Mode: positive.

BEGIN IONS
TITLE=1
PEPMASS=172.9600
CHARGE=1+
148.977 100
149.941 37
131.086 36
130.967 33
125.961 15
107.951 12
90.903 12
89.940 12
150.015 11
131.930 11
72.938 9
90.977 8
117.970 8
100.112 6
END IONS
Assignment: Reads as inorganic or metal-containing ion. tR 7.2 min.

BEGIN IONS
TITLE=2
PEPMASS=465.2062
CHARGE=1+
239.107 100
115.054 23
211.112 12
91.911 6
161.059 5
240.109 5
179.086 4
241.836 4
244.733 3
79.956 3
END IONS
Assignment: Candidate ion formulas, none certain: C31H29O4+ (score 0.71, explains 69%); C19H33N2O11+ (score 0.16, explains 76%). If right, neutral C31H28O4, [M+H]+. Assuming C31H29O4+: main product ions: 239.107 C16H15O2+, 211.112 C15H15O+, 179.086 C14H11+, 161.059 C10H9O2+, 115.054 C9H7+. tR 6.6 min.

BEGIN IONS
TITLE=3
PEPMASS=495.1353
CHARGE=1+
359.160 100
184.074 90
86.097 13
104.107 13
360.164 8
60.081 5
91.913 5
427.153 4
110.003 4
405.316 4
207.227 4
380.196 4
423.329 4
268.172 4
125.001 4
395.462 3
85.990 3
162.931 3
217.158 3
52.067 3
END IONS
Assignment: Small ions: 104.107 C5H14NO+, 86.097 C5H12N+. tR 6.1 min.

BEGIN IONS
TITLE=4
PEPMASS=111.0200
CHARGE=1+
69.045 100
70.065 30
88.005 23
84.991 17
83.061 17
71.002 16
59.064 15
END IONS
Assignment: No confident match or formula. tR 11.6 min.

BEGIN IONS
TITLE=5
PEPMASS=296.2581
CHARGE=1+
278.248 100 C18H32NO+
110.060 11 C6H8NO+
250.253 6 C17H32N+
90.977 6
232.929 6
279.252 5
91.910 4
89.083 3
121.102 3
78.921 2
END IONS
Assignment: C18H34NO2+; most likely C18H33NO2 as [M+H]+. No structure assigned. tR 6.7 min.

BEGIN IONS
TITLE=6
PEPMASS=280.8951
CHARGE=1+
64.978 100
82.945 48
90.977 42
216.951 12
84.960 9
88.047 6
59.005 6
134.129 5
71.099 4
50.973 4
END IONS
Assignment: Reads as inorganic or metal-containing ion. tR 11.9 min.

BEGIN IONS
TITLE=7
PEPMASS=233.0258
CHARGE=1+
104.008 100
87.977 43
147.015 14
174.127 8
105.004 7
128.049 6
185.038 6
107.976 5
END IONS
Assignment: No annotation. tR 10.4 min.

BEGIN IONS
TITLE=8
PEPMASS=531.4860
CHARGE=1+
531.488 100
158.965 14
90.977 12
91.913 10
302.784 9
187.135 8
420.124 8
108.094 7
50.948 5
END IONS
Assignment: Ion formula C32H64N2NaO2+; adduct and structure open. This ion alone may not settle the call. tR 10.5 min.

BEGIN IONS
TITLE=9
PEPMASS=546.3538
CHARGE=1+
104.107 100 C5H14NO+
487.280 28 C23H45NaO7P+
86.097 16 C5H12N+
146.982 12 C2H5NaO4P+
488.284 5
446.420 4
546.351 4 C26H54NNaO7P+ (precursor)
461.898 4
248.912 3
444.313 3
89.060 3
311.074 3
145.920 3
57.070 3
105.110 3
54.972 3
52.079 2
END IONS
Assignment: C26H54NNaO7P+; most likely C26H54NO7P as [M+Na]+. No structure assigned. Likely class: Glycerophospholipids. tR 6.9 min.

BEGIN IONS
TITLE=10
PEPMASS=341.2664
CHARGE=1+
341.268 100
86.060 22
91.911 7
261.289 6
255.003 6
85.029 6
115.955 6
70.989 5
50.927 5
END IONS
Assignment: Ion formula C18H38NaO4+; adduct and structure open. This ion alone may not settle the call. tR 7.1 min.

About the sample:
Source: Rattus norvegicus
MS platform: Q Exactive
Preparation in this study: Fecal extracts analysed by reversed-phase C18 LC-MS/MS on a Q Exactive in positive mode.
Setting: chronic disruption of rhythms
Treatment: prebiotic diet
Material: feces
Study: ONR Primary - Rat - fecal
MassIVE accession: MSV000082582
